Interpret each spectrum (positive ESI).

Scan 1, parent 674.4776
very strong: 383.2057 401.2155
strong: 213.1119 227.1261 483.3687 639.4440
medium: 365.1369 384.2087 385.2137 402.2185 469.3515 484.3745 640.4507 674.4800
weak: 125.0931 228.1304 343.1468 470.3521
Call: Composition C36H68NO10+; not identified further. Class: Glycerolipids. Confidence 0.96. RT 8.1 min.
Fragment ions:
  213.1119: C11H17O4+
  227.1261: C12H19O4+
  401.2155: C20H33O8+
  469.3515: C27H49O6+
  483.3687: C28H51O6+
  639.4440: C36H63O9+ (loss of H2O + NH3)
  674.4800: C36H68NO10+ precursor

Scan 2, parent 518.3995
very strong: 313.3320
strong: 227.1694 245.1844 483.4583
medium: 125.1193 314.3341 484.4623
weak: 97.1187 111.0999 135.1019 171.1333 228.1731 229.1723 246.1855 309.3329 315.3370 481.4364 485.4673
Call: Tentative composition C28H56NO7+. A better scan would help confirm this. Much of the strong signal is not assigned to this ion. RT 7.8 min.

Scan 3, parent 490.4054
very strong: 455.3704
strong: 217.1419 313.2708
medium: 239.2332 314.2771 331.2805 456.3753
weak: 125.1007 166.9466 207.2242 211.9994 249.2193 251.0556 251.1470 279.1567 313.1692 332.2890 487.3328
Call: Tentative composition C27H56NO6+. RT 7.9 min.
Fragment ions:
  217.1419: C11H21O4+
  239.2332: C16H31O+
  249.2193: C17H29O+
  251.1470: C11H23O6+
  313.2708: C19H37O3+
  331.2805: C19H39O4+
  455.3704: C27H51O5+ (loss of H2O + NH3)

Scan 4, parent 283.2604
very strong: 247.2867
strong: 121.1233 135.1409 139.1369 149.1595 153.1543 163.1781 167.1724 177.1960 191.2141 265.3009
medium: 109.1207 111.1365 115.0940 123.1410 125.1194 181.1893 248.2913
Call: Tentative composition C18H35O2+. A better scan would help confirm this. Much of the strong signal is not assigned to this ion. RT 7.8 min.

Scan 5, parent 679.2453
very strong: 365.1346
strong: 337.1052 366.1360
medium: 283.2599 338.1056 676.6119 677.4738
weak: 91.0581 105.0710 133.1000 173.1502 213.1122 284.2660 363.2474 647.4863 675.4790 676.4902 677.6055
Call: Tentative composition C35H35N8O5S+. Confidence 0.58. RT 8.7 min.
Ranked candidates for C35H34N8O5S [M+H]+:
  20% [C-]#[N+]C(=Cc1cc2c(s1)-c1ccc(N(C)CCOC(=O)NCc3ccc(COc4nc(N)nc5nc[nH]c45)cc3)cc1C2(C)C)C(=O)OC
  12% COC(=O)C(C#N)=Cc1cc2c(s1)-c1ccc(N(C)CCOC(=O)NCc3ccc(COc4nc(N)nc5nc[nH]c45)cc3)cc1C2(C)C
  68% none of these
Fragment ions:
  91.0581: C4H11S+
  133.1000: C10H13+
  173.1502: C6H17N6+

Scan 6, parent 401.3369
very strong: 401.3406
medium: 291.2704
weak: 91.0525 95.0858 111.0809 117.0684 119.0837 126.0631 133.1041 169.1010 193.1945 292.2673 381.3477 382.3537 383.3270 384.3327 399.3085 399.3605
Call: Tentative composition C27H45O2+. A better scan would help confirm this. RT 8.2 min.

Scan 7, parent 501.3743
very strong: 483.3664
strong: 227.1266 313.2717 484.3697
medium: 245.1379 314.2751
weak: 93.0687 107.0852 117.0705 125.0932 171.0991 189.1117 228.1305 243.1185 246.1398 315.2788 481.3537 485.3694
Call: Tentative composition C28H53O7+. RT 7.8 min.
Fragment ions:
  189.1117: C9H17O4+
  227.1266: C12H19O4+
  245.1379: C12H21O5+
  313.2717: C19H37O3+
  483.3664: C28H51O6+ (loss of H2O)

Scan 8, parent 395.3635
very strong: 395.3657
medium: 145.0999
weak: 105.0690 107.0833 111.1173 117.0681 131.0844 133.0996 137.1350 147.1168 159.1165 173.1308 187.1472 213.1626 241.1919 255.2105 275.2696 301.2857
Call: Tentative composition C29H47+. Class: Steroids and steroid derivatives. A better scan would help confirm this. Confidence 0.86. RT 8.5 min.
Fragment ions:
  105.0690: C8H9+
  107.0833: C8H11+
  111.1173: C8H15+
  117.0681: C9H9+
  131.0844: C10H11+
  133.0996: C10H13+
  145.0999: C11H13+
  147.1168: C11H15+
  159.1165: C12H15+
  173.1308: C13H17+
  187.1472: C14H19+
  213.1626: C16H21+
  241.1919: C18H25+
  255.2105: C19H27+
  275.2696: C20H35+
  301.2857: C22H37+ (loss of C7H10)
  395.3657: C29H47+ precursor

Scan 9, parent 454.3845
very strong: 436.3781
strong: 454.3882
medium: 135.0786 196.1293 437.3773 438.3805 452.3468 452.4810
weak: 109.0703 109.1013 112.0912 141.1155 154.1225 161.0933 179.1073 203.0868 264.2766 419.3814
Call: Tentative composition C27H52NO4+. A better scan would help confirm this. Confidence 0.69. RT 8.6 min.
Fragment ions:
  109.1013: C8H13+
  135.0786: C9H11O+
  154.1225: C9H16NO+
  161.0933: C11H13O+
  179.1073: C11H15O2+
  436.3781: C27H50NO3+ (loss of H2O)
  454.3882: C27H52NO4+ precursor

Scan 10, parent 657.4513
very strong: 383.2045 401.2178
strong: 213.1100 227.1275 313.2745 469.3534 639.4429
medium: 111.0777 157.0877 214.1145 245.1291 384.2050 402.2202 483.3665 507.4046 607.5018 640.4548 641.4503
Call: Tentative composition C36H65O10+. RT 8.1 min.
Fragment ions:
  213.1100: C11H17O4+
  227.1275: C12H19O4+
  245.1291: C19H17+
  313.2745: C19H37O3+
  383.2045: C20H31O7+
  401.2178: C20H33O8+
  469.3534: C27H49O6+
  483.3665: C28H51O6+
  507.4046: C31H55O5+
  639.4429: C36H63O9+ (loss of H2O)

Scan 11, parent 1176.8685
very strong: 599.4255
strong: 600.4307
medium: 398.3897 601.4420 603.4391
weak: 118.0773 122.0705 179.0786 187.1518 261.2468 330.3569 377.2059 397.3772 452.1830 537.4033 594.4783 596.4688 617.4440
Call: Tentative composition C70H120NaO12+. What was isolated is the M+1 isotope of that ion. RT 8.4 min.

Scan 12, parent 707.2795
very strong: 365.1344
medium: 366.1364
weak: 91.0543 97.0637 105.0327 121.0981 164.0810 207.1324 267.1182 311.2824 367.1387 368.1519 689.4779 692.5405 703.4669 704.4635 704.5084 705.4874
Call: [2M+Na]+ of C20H22O5; best candidate, uncertain: Di(propylene glycol) dibenzoate, CC(COCC(C)OC(=O)c1ccccc1)OC(=O)c1ccccc1. Another ion of the same compound would help confirm this. Confidence 0.60. RT 8.7 min.
Fragment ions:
  105.0327: C7H5O+
  207.1324: C11H20NaO2+

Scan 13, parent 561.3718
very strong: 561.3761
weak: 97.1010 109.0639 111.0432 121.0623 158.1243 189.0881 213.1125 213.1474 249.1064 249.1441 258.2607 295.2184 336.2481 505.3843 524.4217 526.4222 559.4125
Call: Tentative composition C31H54NaO7+. Another ion of the same compound would help confirm this. Confidence 0.57. RT 8.2 min.
Fragment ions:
  97.1010: C7H13+
  109.0639: C7H9O+
  111.0432: C6H7O2+
  213.1125: C11H17O4+
  249.1064: C12H18NaO4+
  249.1441: C13H22NaO3+
  561.3761: C31H54NaO7+ precursor

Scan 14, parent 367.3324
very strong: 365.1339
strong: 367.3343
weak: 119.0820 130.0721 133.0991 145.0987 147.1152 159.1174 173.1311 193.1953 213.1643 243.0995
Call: Tentative composition C27H43+. A better scan would help confirm this. Much of the strong signal is not assigned to this ion. RT 8.0 min.

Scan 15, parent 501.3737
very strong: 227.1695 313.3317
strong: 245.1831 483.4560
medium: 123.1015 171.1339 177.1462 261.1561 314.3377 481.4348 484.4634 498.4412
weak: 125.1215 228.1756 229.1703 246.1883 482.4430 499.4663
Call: Composition C28H53O7+; not identified further. A better scan would help confirm this. Much of the strong signal is not assigned to this ion. RT 7.8 min.

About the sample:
Organism or sample type: Homo sapiens
Instrument: maXis
Study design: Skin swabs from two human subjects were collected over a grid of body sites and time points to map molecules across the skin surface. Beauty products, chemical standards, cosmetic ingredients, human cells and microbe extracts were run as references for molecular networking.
Material: skin swab
Project: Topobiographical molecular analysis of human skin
